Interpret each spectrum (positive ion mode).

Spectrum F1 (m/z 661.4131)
MAJOR, over 30%: 503.284 [C23H44NaO10+] 519.279 [C23H44NaO11+] 661.414 [C32H62NaO12+ precursor] | MODERATE, 5 to 30%: 89.060 [C4H9O2+] 121.101 [C9H13+] 135.115 213.068 227.200 [C14H27O2+] 241.108 [C12H17O5+] 243.120 [C10H20NaO5+] 285.260 287.150 303.265 [C19H36NaO+] 331.166 403.196 417.217 474.277 504.289 505.291 520.282 658.421 659.464
Interpretation: Ion C32H62NaO12+, likely [M+Na]+ of C32H62O12; structure open. Retention time: 7.0 min.

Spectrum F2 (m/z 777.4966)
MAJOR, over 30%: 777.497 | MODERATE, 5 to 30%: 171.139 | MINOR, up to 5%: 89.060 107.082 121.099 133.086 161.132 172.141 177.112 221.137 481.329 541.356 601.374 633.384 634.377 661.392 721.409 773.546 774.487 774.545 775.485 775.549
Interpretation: Ion formula probably C38H74NaO14+. Retention time: 7.0 min.

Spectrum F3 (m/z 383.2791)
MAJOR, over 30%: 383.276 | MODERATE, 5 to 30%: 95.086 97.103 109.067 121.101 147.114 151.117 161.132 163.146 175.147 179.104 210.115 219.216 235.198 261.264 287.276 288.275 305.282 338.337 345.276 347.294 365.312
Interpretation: Fragments with one fitting formula: 161.132 C12H17+, 121.101 C9H13+, 95.086 C7H11+. Retention time: 7.2 min.

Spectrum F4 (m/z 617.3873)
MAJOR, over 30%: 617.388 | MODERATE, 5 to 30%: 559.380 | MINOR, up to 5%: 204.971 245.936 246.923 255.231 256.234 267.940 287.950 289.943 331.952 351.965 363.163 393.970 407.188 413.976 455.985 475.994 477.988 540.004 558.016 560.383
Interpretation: Ion formula probably C30H58NaO11+. A better scan would help confirm this. Retention time: 6.8 min.

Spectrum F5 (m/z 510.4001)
MAJOR, over 30%: 255.231 [C16H31O2+] | MODERATE, 5 to 30%: 256.235 493.373 [C26H53O8+ loss of NH3] 510.400 [C26H56NO8+ precursor] | MINOR, up to 5%: 133.086 257.236 494.374
Interpretation: [M+NH4]+ of C26H52O8; a weak lead is CCCCCCCCCCCCCC(=O)OCCOCCOCCOCCOCCOCCO or something close to it. Class: Fatty Acyls. Retention time: 6.9 min.
Ranked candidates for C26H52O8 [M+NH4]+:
CCCCCCCCCCCCCC(=O)OCCOCCOCCOCCOCCOCCO, p=60%
other, p=40%

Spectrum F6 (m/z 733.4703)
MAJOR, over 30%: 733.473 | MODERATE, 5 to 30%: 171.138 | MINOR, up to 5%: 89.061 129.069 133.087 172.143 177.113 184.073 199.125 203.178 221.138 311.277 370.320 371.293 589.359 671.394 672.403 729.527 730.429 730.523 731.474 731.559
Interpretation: Composition C36H70NaO13+; not identified further. A better scan would help confirm this. Retention time: 7.0 min.

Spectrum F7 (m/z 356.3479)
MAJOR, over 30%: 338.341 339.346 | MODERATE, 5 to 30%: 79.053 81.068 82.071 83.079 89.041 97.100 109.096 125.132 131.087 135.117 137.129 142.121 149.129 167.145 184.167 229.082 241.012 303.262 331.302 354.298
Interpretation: Fragments with one fitting formula: 135.117 C10H15+, 125.132 C9H17+, 97.100 C7H13+. Retention time: 7.1 min.

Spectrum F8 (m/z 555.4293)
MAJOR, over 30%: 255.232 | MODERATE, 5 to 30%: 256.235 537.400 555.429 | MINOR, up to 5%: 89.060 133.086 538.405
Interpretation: Ion formula probably C29H61O9+. What was isolated is the M+2 isotope of that ion. Retention time: 6.9 min.

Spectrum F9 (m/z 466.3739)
MAJOR, over 30%: 255.232 [C16H31O2+] | MODERATE, 5 to 30%: 256.235 449.348 [C24H49O7+ loss of NH3] | MINOR, up to 5%: 450.349 466.375 [C24H52NO7+ precursor]
Interpretation: [M+NH4]+ of C24H48O7; a weak lead is CCCCCCCCCCCCCC(=O)OCCOCCOCCOCCOCCO or something close to it. Retention time: 6.9 min.
Ranked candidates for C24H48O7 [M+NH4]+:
CCCCCCCCCCCCCC(=O)OCCOCCOCCOCCOCCO, p=67%
other, p=33%

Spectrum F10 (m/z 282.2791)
MAJOR, over 30%: 282.279 [C18H36NO+ precursor] | MODERATE, 5 to 30%: 83.086 [C6H11+] 95.084 111.113 114.092 [C6H12NO+] 123.117 [C9H15+] 163.147 247.241 [C18H31+ loss of H2O + NH3] 265.253 [C18H33O+ loss of NH3] | MINOR, up to 5%: 81.071 [C6H9+] 85.101 [C6H13+] 97.063 97.101 [C7H13+] 100.077 109.103 125.096 [C8H13O+] 137.126 156.139 [C9H18NO+] 170.153 [C10H20NO+] 184.171 264.267 [C18H34N+ loss of H2O] 266.255
Interpretation: Composition C18H36NO+; not identified further. Retention time: 7.2 min.

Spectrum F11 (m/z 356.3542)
MAJOR, over 30%: 338.341 [C22H44NO+ loss of H2O] | MODERATE, 5 to 30%: 83.085 [C6H11+] 90.058 95.087 97.066 111.116 [C8H15+] 118.061 133.106 139.114 144.961 181.156 248.242 260.318 294.903 303.304 [C22H39+ loss of 2 H2O + NH3] 321.317 339.345 340.350 354.317 | MINOR, up to 5%: 103.055 107.088 156.143
Interpretation: Ion formula probably C22H46NO2+. Retention time: 7.1 min.

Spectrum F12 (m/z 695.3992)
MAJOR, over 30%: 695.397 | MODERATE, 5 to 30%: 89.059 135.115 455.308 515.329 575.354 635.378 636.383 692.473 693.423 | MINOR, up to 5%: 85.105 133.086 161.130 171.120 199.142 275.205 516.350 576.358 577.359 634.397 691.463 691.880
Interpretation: Ion formula probably C35H60NaO12+. A better scan would help confirm this. Retention time: 7.0 min.

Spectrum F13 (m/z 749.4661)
MAJOR, over 30%: 749.466 [C36H70NaO14+ precursor] | MODERATE, 5 to 30%: 691.463 | MINOR, up to 5%: 89.058 223.150 255.231 [C16H31O2+] 256.235 257.238 311.270 363.159 [C23H23O4+] 371.287 495.241 521.251 661.407 691.399 692.462 693.398 [C32H62NaO14+ loss of C4H8] 693.455 694.385 745.510 746.510 746.531 747.473
Interpretation: Ion formula probably C36H70NaO14+. Another ion of the same compound would help confirm this. Retention time: 6.8 min.

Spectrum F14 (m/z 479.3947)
MAJOR, over 30%: 89.059 133.086 177.111 283.174 [C12H27O7+] 283.262 | MODERATE, 5 to 30%: 85.066 97.101 [C7H13+] 99.117 [C7H15+] 107.070 [C4H11O3+] 114.135 127.113 151.068 227.197 244.919 269.250 275.205 284.263 323.937 393.280 402.352 415.351 461.376
Interpretation: Ion formula probably C26H55O7+. Retention time: 7.3 min.
Ranked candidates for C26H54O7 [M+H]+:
3,6,9,12,15,18-Hexaoxadotriacontan-1-ol, CCCCCCCCCCCCCCOCCOCCOCCOCCOCCOCCO, p=32%
CCCCCCCCCCCCCCOCOCCCOCCOCCOCCOCCO, p=7%
CCCCCCCCCCOCCOCCOCCOCCOCCOCCCCCCO, p=6%
CCCCCCCCCCCCCCC(O)COCCOCCOCCOCCOCCO, p=5%
CCCCCCCCOCCOCCOCCOCCOCCOCCOCCCCCC, p=4%
other, p=46%

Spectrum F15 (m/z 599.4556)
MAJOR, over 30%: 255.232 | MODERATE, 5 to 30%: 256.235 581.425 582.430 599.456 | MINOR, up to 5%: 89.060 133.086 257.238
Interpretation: Ion formula probably C31H65O10+. What was isolated is the M+2 isotope of that ion. Retention time: 6.9 min.

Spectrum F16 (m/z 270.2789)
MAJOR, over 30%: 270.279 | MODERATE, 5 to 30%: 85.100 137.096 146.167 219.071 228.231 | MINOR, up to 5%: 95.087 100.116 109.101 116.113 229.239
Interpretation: Ion formula probably C17H36NO+. Retention time: 7.2 min.

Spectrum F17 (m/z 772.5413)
MAJOR, over 30%: 171.138 [C10H19O2+] 772.540 [C38H78NO14+ precursor] | MODERATE, 5 to 30%: 172.142 199.165 | MINOR, up to 5%: 81.069 89.059 117.070 133.087 143.110 177.109 199.132 633.377 755.508 769.493
Interpretation: [M+NH4]+ of C38H74O14; a weak lead is CCCCCCCC(=O)OCCOCCOCCOCCOCCOCCOCCOCCOCCOCCOCCOC(=O)CCCCCCC or something close to it. A better scan would help confirm this. Retention time: 7.0 min.
Ranked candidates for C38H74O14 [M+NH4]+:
CCCCCCCC(=O)OCCOCCOCCOCCOCCOCCOCCOCCOCCOCCOCCOC(=O)CCCCCCC, p=23%
CCCCCCCCCC(=O)OCCOCCOCCOCCOCCOCCOCCOCCOCCOCCOCCOC(=O)CCCCC, p=19%
CCCCCCCC(=O)OCCOCCOCCOCCOCCOCCOCCOCCOCCOCCOCCOC(=O)C(CC)CCCC, p=11%
CCCCC(CC)C(=O)OCCOCCOCCOCCOCCOCCOCCOCCOCCOCCOCCOC(=O)C(CC)CCCC, p=4%
other, p=43%

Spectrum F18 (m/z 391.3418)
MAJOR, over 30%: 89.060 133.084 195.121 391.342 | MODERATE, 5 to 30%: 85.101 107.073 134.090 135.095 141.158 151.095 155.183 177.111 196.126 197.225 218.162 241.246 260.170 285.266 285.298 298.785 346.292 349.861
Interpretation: Composition C22H47O5+; not identified further. A better scan would help confirm this. Retention time: 7.3 min.

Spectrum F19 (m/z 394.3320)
MAJOR, over 30%: 86.097 [C5H12N+] 132.102 [C6H14NO2+] | MODERATE, 5 to 30%: 109.102 [C8H13+] 263.239 348.327 [C23H42NO+ loss of CH2O2] 383.734 394.330 [C24H44NO3+ precursor] | MINOR, up to 5%: 81.063 95.085 [C7H11+] 103.080 123.115 133.105 179.178 200.174 207.145 209.139 212.199 246.223 256.051 280.841 317.325 349.316
Interpretation: A weak lead: FA 18:2 amide of leucine, C24H43NO3, [M+H]+. Retention time: 7.2 min.

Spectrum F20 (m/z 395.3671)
MAJOR, over 30%: 145.102 159.117 [C12H15+] 395.368 [C29H47+ precursor] | MODERATE, 5 to 30%: 81.070 [C6H9+] 83.085 [C6H11+] 93.069 [C7H9+] 107.085 [C8H11+] 117.072 128.064 131.085 [C10H11+] 133.102 139.149 147.119 171.116 [C13H15+] 173.135 185.136 186.133 213.167 241.193 [C18H25+] 283.243 [C21H31+] | MINOR, up to 5%: 157.102 350.341
Interpretation: Ion formula probably C29H47+. A better scan would help confirm this. Retention time: 7.0 min.
Ranked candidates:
Ikshusterol, CCC(CCC(C)C1CCC2C3C(O)C=C4CC(O)CCC4(C)C3CCC12C)C(C)C as [M+H-2H2O]+, p=15%
Stigmast-4-ene-3,6-diol, CCC(CCC(C)C1CCC2C3CC(O)C4=CC(O)CCC4(C)C3CCC12C)C(C)C as [M+H-2H2O]+, p=4%
CCC(CCC(C)C1CCC2C3C=CC4=CC=CCC4(C)C3CCC12C)C(C)C as [M+H]+, p=3%
other, p=78%

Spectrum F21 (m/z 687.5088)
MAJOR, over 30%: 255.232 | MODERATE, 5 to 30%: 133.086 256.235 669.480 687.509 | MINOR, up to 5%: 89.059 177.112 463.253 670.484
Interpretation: Ion formula probably C35H73O12+. What was isolated is the M+2 isotope of that ion. Retention time: 6.8 min.

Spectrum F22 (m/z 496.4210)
MAJOR, over 30%: 89.059 479.393 [C26H55O7+ loss of NH3] 496.419 [C26H58NO7+ precursor] | MODERATE, 5 to 30%: 87.061 133.086 134.095 141.118 177.110 178.116 221.126 265.159 283.173 [C12H27O7+] 283.259 284.175 285.278 329.309 335.226 375.287 408.762 435.346 480.396 493.321
Interpretation: Ion formula probably C26H58NO7+. Retention time: 7.3 min.
Ranked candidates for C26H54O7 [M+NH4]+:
3,6,9,12,15,18-Hexaoxadotriacontan-1-ol, CCCCCCCCCCCCCCOCCOCCOCCOCCOCCOCCO, p=20%
other, p=80%

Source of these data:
Sample origin: Homo sapiens
Acquired on: maXis impact HD
Preparation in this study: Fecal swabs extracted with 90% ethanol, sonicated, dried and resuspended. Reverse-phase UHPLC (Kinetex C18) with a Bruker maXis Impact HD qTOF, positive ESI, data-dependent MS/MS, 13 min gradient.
Material: stool (fecal swab)
Method: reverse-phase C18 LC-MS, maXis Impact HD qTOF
Extract: 90% ethanol-water
Dataset: American Gut Phase 1 - Metabolomics
Accession: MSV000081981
